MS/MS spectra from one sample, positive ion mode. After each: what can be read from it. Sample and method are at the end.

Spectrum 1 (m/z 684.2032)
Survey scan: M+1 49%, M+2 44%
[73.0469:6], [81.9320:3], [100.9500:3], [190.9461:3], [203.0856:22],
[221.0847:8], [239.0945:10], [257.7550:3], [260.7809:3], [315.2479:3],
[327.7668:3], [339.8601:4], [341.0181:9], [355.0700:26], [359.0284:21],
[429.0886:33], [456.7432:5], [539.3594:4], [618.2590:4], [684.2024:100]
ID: Likely siloxane background ion. Estimated probability 0.95. Retention time: 1432 s. Collision energy 21.

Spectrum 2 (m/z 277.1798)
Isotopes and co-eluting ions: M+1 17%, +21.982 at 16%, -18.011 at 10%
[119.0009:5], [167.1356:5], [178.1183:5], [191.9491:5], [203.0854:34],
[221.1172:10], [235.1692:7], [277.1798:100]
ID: Best ion formula, uncertain: C17H25O3+. Retention time: 1431 s. Collision energy 21.

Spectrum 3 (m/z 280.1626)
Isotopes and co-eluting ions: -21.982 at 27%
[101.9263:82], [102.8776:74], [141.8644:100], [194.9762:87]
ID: The ion is C16H23O4+. The selected precursor is its M+1 isotope peak. Retention time: 1430 s. Collision energy 21.

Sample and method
Organism: Homo sapiens; human cytomegalovirus
MS platform: Thermo Orbitrap Exploris 240
Sample: dose: 100 ug/mL; method: positive mode, reversed phase C18; strain: primary human foreskin fibroblasts (HFF); treatment: HCMV infection with phosphonoacetic acid; time: 72 hours post infection; material: cultured primary fibroblast cells
Project: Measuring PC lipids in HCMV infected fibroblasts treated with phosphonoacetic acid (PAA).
